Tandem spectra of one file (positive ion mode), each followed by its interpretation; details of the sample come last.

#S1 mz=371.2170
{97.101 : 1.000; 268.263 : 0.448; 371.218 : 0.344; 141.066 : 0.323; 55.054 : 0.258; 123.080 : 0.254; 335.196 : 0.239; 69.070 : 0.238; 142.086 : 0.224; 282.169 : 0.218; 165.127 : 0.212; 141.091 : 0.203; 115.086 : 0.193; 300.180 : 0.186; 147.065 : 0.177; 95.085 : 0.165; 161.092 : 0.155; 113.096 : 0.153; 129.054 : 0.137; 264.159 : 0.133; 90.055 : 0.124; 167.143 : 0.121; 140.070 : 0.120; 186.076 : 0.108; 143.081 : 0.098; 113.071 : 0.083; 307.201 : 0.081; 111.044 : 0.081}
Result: Likely formula C21H32O4 ([M+Na]+, ion C21H32NaO4+). This scan alone may not settle the call. Confidence 0.86. Eluted at 5.8 min.
Annotated peaks: m/z 371.218 C21H32NaO4+ (precursor); m/z 167.143 C11H19O+; m/z 165.127 C11H17O+; m/z 147.065 C6H11O4+; m/z 141.091 C8H13O2+; m/z 129.054 C6H9O3+; m/z 123.080 C8H11O+; m/z 113.096 C7H13O+; m/z 111.044 C6H7O2+; m/z 97.101 C7H13+; m/z 95.085 C7H11+; m/z 69.070 C5H9+; m/z 55.054 C4H7+

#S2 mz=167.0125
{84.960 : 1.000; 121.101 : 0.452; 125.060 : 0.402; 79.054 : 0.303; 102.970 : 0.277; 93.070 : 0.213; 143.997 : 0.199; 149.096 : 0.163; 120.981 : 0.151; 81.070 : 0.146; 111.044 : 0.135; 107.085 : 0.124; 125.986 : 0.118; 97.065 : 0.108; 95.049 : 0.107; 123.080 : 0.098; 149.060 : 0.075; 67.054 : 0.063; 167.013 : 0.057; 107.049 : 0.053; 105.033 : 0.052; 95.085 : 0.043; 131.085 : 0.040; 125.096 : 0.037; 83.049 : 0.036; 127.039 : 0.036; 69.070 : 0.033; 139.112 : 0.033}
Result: Likely calcium adduct ion: CaC5H7N2O2+. This scan alone may not settle the call. Confidence 0.87. Eluted at 5.8 min.

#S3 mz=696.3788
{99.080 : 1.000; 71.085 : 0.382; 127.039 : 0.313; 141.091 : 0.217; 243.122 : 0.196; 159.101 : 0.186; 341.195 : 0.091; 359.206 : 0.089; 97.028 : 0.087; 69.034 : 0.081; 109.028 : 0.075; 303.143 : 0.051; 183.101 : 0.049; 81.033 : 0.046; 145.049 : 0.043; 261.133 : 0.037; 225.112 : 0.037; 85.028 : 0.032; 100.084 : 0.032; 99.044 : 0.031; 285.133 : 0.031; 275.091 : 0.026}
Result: Likely formula C32H54O15 ([M+NH4]+, ion C32H58NO15+). Confidence 0.81. Eluted at 5.8 min.
Annotated peaks: m/z 359.206 C18H31O7+; m/z 341.195 C18H29O6+; m/z 303.143 C14H23O7+; m/z 243.122 C12H19O5+; m/z 183.101 C10H15O3+; m/z 159.101 C8H15O3+; m/z 145.049 C6H9O4+; m/z 141.091 C8H13O2+; m/z 127.039 C6H7O3+; m/z 109.028 C6H5O2+; m/z 99.080 C6H11O+; m/z 97.028 C5H5O2+; m/z 81.033 C5H5O+; m/z 71.085 C5H11+; m/z 69.034 C4H5O+

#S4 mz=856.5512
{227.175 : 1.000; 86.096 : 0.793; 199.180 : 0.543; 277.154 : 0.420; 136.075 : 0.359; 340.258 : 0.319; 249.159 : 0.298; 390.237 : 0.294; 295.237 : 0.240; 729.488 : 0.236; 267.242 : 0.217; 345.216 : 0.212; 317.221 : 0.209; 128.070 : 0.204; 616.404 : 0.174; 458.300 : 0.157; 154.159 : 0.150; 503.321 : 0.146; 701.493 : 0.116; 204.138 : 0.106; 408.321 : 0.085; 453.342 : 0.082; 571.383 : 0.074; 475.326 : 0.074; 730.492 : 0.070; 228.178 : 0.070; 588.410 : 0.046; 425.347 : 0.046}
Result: Fragments with one fitting formula: 154.159 C10H20N+, 136.075 C8H10NO+, 128.070 C6H10NO2+, 86.096 C5H12N+. No formula scored well. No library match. Eluted at 5.8 min.

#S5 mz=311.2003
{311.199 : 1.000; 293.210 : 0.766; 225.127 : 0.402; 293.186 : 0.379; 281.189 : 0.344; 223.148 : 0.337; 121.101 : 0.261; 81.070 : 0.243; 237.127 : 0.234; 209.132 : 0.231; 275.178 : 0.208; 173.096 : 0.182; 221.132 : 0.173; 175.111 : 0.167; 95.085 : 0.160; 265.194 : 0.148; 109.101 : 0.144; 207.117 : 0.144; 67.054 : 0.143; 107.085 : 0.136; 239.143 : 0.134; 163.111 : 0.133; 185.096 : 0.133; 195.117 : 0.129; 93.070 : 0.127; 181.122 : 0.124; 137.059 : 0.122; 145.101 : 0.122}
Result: Ion formula C21H27O2+; adduct and structure open. Confidence 0.97. Eluted at 5.8 min.
Annotated peaks: m/z 311.199 C21H27O2+ (precursor); m/z 281.189 C20H25O+ (loss of CH2O); m/z 275.178 C21H23+ (loss of 2 H2O); m/z 265.194 C20H25+ (loss of CH2O2); m/z 239.143 C17H19O+ (loss of C4H8O); m/z 237.127 C17H17O+ (loss of C4H10O); m/z 225.127 C16H17O+ (loss of C5H10O); m/z 223.148 C17H19+ (loss of C4H8O2); m/z 221.132 C17H17+ (loss of C4H10O2); m/z 209.132 C16H17+; m/z 207.117 C16H15+; m/z 195.117 C15H15+; m/z 185.096 C13H13O+; m/z 181.122 C11H17O2+; m/z 175.111 C12H15O+; m/z 173.096 C12H13O+; m/z 163.111 C11H15O+; m/z 145.101 C11H13+; m/z 137.059 C8H9O2+; m/z 121.101 C9H13+; m/z 109.101 C8H13+; m/z 107.085 C8H11+; m/z 95.085 C7H11+; m/z 93.070 C7H9+; m/z 81.070 C6H9+; m/z 67.054 C5H7+

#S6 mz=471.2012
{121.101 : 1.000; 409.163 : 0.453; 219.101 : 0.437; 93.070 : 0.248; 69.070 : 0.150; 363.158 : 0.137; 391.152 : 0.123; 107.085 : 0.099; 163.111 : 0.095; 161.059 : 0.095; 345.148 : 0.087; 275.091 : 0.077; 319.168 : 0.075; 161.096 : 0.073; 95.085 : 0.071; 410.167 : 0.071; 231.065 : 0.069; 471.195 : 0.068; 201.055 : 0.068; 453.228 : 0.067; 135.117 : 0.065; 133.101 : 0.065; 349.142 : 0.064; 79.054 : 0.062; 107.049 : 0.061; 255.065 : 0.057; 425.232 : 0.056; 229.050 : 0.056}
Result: Likely formula C26H30O8 ([M+H]+, ion C26H31O8+). Confidence 0.81. Eluted at 5.9 min.
Annotated peaks: m/z 409.163 C24H25O6+ (loss of C2H6O2); m/z 391.152 C24H23O5+ (loss of C2H8O3); m/z 363.158 C23H23O4+; m/z 349.142 C22H21O4+; m/z 345.148 C23H21O3+; m/z 319.168 C22H23O2+; m/z 275.091 C15H15O5+; m/z 255.065 C15H11O4+; m/z 231.065 C13H11O4+; m/z 229.050 C13H9O4+; m/z 219.101 C13H15O3+; m/z 201.055 C12H9O3+; m/z 163.111 C11H15O+; m/z 161.096 C11H13O+; m/z 161.059 C10H9O2+; m/z 135.117 C10H15+; m/z 133.101 C10H13+; m/z 121.101 C9H13+; m/z 107.085 C8H11+; m/z 107.049 C7H7O+; m/z 95.085 C7H11+; m/z 93.070 C7H9+; m/z 79.054 C6H7+; m/z 69.070 C5H9+

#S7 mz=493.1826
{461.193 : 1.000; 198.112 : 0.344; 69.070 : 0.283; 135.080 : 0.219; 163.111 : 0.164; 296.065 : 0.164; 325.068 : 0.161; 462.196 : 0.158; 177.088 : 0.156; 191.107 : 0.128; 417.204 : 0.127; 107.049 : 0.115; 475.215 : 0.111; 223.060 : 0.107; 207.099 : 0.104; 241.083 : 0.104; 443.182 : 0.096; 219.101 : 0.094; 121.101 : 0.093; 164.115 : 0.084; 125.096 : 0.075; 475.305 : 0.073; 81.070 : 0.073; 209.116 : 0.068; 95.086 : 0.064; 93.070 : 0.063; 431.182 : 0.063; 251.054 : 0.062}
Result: Likely formula C26H30O8 ([M+Na]+, ion C26H30NaO8+). Another ion of the same compound would help confirm this. Confidence 0.75. Eluted at 5.9 min.
Annotated peaks: m/z 431.182 C25H28NaO5+ (loss of CH2O3); m/z 325.068 C16H14NaO6+; m/z 296.065 C15H13NaO5+•; m/z 251.054 C12H11O6+; m/z 241.083 C13H14NaO3+; m/z 223.060 C11H11O5+; m/z 219.101 C13H15O3+; m/z 209.116 C12H17O3+; m/z 207.099 C10H16NaO3+; m/z 191.107 C12H15O2+; m/z 177.088 C9H14NaO2+; m/z 163.111 C11H15O+; m/z 135.080 C9H11O+; m/z 125.096 C8H13O+; m/z 121.101 C9H13+; m/z 107.049 C7H7O+; m/z 95.086 C7H11+; m/z 93.070 C7H9+; m/z 81.070 C6H9+; m/z 69.070 C5H9+

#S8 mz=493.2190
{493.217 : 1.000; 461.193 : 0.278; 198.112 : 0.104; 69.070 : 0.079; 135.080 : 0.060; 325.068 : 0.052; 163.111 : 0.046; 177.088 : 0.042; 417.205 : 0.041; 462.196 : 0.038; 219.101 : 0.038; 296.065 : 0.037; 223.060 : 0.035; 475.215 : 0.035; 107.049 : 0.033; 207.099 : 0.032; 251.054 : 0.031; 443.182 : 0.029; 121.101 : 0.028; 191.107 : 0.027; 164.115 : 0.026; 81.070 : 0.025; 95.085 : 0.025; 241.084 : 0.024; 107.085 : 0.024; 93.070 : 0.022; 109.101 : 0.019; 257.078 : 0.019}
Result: Tentative composition C27H34NaO7+. Confidence 0.65. Eluted at 5.9 min.
Annotated peaks: m/z 493.217 C27H34NaO7+ (precursor); m/z 461.193 C26H30NaO6+ (loss of CH4O); m/z 417.205 C27H29O4+ (loss of H5NaO3); m/z 325.068 C16H14NaO6+; m/z 296.065 C15H13NaO5+•; m/z 257.078 C13H14NaO4+; m/z 251.054 C12H11O6+; m/z 241.084 C13H14NaO3+; m/z 223.060 C11H11O5+; m/z 219.101 C13H15O3+; m/z 207.099 C10H16NaO3+; m/z 191.107 C12H15O2+; m/z 177.088 C9H14NaO2+; m/z 163.111 C11H15O+; m/z 135.080 C9H11O+; m/z 121.101 C9H13+; m/z 109.101 C8H13+; m/z 107.085 C8H11+; m/z 107.049 C7H7O+; m/z 95.085 C7H11+; m/z 93.070 C7H9+; m/z 81.070 C6H9+; m/z 69.070 C5H9+

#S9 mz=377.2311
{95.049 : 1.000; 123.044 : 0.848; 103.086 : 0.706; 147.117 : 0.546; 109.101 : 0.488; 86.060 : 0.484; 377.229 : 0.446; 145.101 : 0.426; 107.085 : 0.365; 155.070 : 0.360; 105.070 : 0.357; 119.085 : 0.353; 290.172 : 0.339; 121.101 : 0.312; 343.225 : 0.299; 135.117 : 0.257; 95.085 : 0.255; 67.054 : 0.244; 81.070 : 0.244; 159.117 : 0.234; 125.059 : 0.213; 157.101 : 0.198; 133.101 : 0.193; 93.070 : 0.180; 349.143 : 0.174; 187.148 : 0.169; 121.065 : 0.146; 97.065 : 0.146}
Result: Likely formula C22H32O5 ([M+H]+, ion C22H33O5+). Confidence 0.81. Eluted at 5.9 min.
Annotated peaks: m/z 377.229 C22H33O5+ (precursor); m/z 187.148 C14H19+; m/z 159.117 C12H15+; m/z 157.101 C12H13+; m/z 155.070 C8H11O3+; m/z 147.117 C11H15+; m/z 145.101 C11H13+; m/z 135.117 C10H15+; m/z 133.101 C10H13+; m/z 125.059 C7H9O2+; m/z 123.044 C7H7O2+; m/z 121.101 C9H13+; m/z 121.065 C8H9O+; m/z 119.085 C9H11+; m/z 109.101 C8H13+; m/z 107.085 C8H11+; m/z 105.070 C8H9+; m/z 97.065 C6H9O+; m/z 95.085 C7H11+; m/z 95.049 C6H7O+; m/z 93.070 C7H9+; m/z 81.070 C6H9+; m/z 67.054 C5H7+

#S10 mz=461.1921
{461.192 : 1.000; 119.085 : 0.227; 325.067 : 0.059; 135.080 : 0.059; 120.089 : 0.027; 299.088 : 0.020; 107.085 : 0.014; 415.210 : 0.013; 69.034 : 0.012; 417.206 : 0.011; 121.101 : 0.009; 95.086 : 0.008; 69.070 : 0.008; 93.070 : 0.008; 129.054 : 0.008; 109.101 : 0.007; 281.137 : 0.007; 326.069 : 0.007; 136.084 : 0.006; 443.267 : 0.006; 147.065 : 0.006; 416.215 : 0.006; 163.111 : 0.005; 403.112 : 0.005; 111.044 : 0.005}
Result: Likely formula C26H30O6 ([M+Na]+, ion C26H30NaO6+). This scan alone may not settle the call. Confidence 0.72. Eluted at 5.9 min.
Annotated peaks: m/z 461.192 C26H30NaO6+ (precursor); m/z 325.067 C16H14NaO6+; m/z 299.088 C15H16NaO5+; m/z 135.080 C9H11O+; m/z 119.085 C9H11+; m/z 107.085 C8H11+; m/z 69.034 C4H5O+

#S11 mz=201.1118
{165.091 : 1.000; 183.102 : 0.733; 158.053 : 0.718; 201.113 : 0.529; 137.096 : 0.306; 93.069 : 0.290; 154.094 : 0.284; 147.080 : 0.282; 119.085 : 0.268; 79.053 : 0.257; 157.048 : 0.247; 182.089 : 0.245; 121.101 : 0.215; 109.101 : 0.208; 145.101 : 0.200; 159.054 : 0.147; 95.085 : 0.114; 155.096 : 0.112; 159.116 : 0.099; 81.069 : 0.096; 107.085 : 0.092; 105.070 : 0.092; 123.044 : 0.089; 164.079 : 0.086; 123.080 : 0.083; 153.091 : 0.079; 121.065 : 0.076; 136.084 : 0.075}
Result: Likely formula C10H16O4 ([M+H]+, ion C10H17O4+). This scan alone may not settle the call. Confidence 0.86. Eluted at 5.9 min.
Annotated peaks: m/z 201.113 C10H17O4+ (precursor); m/z 183.102 C10H15O3+ (loss of H2O); m/z 165.091 C10H13O2+ (loss of 2 H2O); m/z 153.091 C9H13O2+ (loss of CH4O2); m/z 147.080 C10H11O+ (loss of 3 H2O); m/z 137.096 C9H13O+ (loss of CH2O2 + H2O); m/z 123.080 C8H11O+ (loss of C2H6O3); m/z 123.044 C7H7O2+ (loss of C3H10O2); m/z 121.101 C9H13+ (loss of CH4O4); m/z 121.065 C8H9O+ (loss of C2H8O3); m/z 119.085 C9H11+ (loss of CH6O4); m/z 109.101 C8H13+ (loss of C2H4O4); m/z 107.085 C8H11+ (loss of C2H6O4); m/z 105.070 C8H9+ (loss of C2H8O4); m/z 95.085 C7H11+

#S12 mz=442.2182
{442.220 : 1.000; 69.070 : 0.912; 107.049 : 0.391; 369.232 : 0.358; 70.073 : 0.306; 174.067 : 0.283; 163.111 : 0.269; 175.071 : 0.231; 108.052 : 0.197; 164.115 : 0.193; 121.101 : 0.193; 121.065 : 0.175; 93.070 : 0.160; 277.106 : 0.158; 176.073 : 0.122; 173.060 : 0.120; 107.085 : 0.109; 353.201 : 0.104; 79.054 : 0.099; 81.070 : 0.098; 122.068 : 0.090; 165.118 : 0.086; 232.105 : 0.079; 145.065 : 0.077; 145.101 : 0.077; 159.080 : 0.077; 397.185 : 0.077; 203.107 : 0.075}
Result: Fragments with one fitting formula: 163.111 C11H15O+, 145.101 C11H13+, 121.101 C9H13+, 121.065 C8H9O+, 107.085 C8H11+, 107.049 C7H7O+, 93.070 C7H9+, 81.070 C6H9+, 79.054 C6H7+, 69.070 C5H9+. No formula scored well. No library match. Eluted at 5.9 min.

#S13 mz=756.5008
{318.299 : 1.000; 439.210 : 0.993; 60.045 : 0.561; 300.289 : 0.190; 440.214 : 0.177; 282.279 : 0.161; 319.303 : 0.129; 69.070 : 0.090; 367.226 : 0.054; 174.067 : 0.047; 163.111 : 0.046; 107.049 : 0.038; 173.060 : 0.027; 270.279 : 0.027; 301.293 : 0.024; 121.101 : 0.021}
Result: Fragments with one fitting formula: 69.070 C5H9+, 60.045 C2H6NO+. No formula scored well. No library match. Eluted at 5.9 min.

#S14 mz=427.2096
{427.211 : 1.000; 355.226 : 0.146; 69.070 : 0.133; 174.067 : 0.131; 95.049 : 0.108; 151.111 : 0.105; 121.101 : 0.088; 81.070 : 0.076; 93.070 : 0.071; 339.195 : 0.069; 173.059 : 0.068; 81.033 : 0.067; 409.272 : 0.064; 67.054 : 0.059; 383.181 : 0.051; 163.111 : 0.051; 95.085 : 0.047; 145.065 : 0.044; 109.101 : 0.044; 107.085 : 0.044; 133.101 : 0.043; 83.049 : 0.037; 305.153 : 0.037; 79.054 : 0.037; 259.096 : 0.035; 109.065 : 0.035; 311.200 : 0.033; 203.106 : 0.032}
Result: Likely formula C25H30O6 ([M+H]+, ion C25H31O6+). Confidence 0.76. Eluted at 5.9 min.
Chance of each structure for C25H30O6 [M+H]+: CCCCCC=CC=CC(=O)C1C(=O)OC2(C)C(=O)C=C3C=C(CC(C)O)OC=C3C12 (0.10); not listed (0.90)
Annotated peaks: m/z 427.211 C25H31O6+ (precursor); m/z 355.226 C23H31O3+ (loss of C2O3); m/z 339.195 C22H27O3+ (loss of C3H4O3); m/z 311.200 C21H27O2+; m/z 305.153 C21H21O2+; m/z 259.096 C15H15O4+; m/z 203.106 C13H15O2+; m/z 174.067 C11H10O2+•; m/z 173.059 C11H9O2+; m/z 163.111 C11H15O+; m/z 151.111 C10H15O+; m/z 145.065 C10H9O+; m/z 133.101 C10H13+; m/z 121.101 C9H13+; m/z 109.101 C8H13+; m/z 109.065 C7H9O+; m/z 107.085 C8H11+; m/z 95.085 C7H11+; m/z 95.049 C6H7O+; m/z 93.070 C7H9+; m/z 83.049 C5H7O+; m/z 81.070 C6H9+; m/z 81.033 C5H5O+; m/z 79.054 C6H7+; m/z 69.070 C5H9+; m/z 67.054 C5H7+

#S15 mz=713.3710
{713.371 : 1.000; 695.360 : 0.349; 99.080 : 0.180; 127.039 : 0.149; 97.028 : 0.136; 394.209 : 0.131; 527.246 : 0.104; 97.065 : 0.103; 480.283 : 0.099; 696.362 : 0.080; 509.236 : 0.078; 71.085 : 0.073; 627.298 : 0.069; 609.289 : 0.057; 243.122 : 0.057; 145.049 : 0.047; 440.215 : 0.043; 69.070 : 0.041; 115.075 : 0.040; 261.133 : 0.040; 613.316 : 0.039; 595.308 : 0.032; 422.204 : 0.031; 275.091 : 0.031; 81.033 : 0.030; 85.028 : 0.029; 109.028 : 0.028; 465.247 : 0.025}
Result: Likely formula C35H54N4O10 ([M+Na]+, ion C35H54N4NaO10+). Another ion of the same compound would help confirm this. Confidence 0.71. Eluted at 5.9 min.
Annotated peaks: m/z 713.371 C35H54N4NaO10+ (precursor); m/z 695.360 C35H52N4NaO9+ (loss of H2O); m/z 627.298 C30H44N4NaO9+ (loss of C5H10O); m/z 595.308 C30H44N4NaO7+; m/z 527.246 C25H36N4NaO7+; m/z 480.283 C26H39N3NaO4+; m/z 440.215 C22H31N3NaO5+; m/z 422.204 C22H29N3NaO4+; m/z 394.209 C21H29N3NaO3+; m/z 261.133 C12H21O6+; m/z 127.039 C6H7O3+; m/z 115.075 C6H11O2+; m/z 109.028 C6H5O2+; m/z 99.080 C6H11O+; m/z 97.065 C6H9O+; m/z 97.028 C5H5O2+; m/z 85.028 C4H5O2+; m/z 81.033 C5H5O+; m/z 71.085 C5H11+; m/z 69.070 C5H9+

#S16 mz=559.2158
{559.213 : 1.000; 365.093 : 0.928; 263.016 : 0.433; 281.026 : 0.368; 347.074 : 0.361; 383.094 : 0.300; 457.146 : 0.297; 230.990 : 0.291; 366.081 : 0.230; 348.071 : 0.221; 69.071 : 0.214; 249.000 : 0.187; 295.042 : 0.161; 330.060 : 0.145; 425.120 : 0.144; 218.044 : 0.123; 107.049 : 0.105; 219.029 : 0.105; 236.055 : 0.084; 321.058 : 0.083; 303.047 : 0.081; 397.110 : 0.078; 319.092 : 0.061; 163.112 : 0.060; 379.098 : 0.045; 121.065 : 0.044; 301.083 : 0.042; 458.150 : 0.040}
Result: Fragments with one fitting formula: 163.112 C11H15O+, 107.049 C7H7O+. No formula scored well. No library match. Eluted at 5.9 min.

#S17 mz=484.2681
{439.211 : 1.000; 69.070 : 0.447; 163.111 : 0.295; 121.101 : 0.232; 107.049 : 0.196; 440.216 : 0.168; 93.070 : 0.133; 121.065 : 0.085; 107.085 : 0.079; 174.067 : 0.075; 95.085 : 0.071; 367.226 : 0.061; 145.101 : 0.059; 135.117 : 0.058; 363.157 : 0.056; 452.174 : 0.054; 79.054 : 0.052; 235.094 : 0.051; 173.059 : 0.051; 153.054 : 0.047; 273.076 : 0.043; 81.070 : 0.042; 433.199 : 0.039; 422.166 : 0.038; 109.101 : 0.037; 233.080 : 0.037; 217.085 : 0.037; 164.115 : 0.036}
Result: Tentative composition C26H39NNaO6+. This scan alone may not settle the call. Confidence 0.57. Eluted at 6.0 min.
Annotated peaks: m/z 367.226 C24H31O3+; m/z 273.076 C15H13O5+; m/z 235.094 C11H16NaO4+; m/z 173.059 C11H9O2+; m/z 163.111 C11H15O+; m/z 153.054 C8H9O3+; m/z 145.101 C11H13+; m/z 135.117 C10H15+; m/z 121.101 C9H13+; m/z 121.065 C8H9O+; m/z 107.085 C8H11+; m/z 107.049 C7H7O+; m/z 95.085 C7H11+; m/z 93.070 C7H9+; m/z 81.070 C6H9+; m/z 79.054 C6H7+; m/z 69.070 C5H9+

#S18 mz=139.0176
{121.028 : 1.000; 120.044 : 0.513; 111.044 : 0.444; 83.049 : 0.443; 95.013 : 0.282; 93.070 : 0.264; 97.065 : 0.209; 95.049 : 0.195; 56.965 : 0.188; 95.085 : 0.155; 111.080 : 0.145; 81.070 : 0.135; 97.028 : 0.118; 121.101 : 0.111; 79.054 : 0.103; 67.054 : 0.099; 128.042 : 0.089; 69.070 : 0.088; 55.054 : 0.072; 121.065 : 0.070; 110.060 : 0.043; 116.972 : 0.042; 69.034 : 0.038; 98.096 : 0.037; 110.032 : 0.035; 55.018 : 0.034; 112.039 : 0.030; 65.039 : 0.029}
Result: Fragments with one fitting formula: 55.054 C4H7+. No formula scored well. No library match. Eluted at 6.0 min.

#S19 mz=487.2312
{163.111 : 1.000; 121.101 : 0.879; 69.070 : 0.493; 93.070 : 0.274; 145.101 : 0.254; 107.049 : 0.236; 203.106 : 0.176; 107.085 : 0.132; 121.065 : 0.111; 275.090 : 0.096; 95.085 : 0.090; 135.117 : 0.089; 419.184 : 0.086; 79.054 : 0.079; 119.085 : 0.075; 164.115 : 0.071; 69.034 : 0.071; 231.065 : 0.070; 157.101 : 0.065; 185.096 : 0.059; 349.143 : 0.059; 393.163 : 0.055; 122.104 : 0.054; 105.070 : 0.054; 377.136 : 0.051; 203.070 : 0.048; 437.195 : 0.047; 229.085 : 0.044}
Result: Likely formula C27H34O8 ([M+H]+, ion C27H35O8+). Confidence 0.77. Eluted at 6.1 min.
Annotated peaks: m/z 437.195 C26H29O6+ (loss of CH6O2); m/z 419.184 C26H27O5+ (loss of CH8O3); m/z 275.090 C15H15O5+; m/z 231.065 C13H11O4+; m/z 229.085 C14H13O3+; m/z 203.106 C13H15O2+; m/z 203.070 C12H11O3+; m/z 185.096 C13H13O+; m/z 163.111 C11H15O+; m/z 157.101 C12H13+; m/z 145.101 C11H13+; m/z 135.117 C10H15+; m/z 121.101 C9H13+; m/z 121.065 C8H9O+; m/z 119.085 C9H11+; m/z 107.085 C8H11+; m/z 107.049 C7H7O+; m/z 105.070 C8H9+; m/z 95.085 C7H11+; m/z 93.070 C7H9+; m/z 79.054 C6H7+; m/z 69.070 C5H9+; m/z 69.034 C4H5O+

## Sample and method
Source: Alternaria
MS platform: Q Exactive
Sample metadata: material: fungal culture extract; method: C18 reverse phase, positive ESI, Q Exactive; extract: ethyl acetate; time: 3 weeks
Dataset: Chemical and Genetic Fungal Diversity
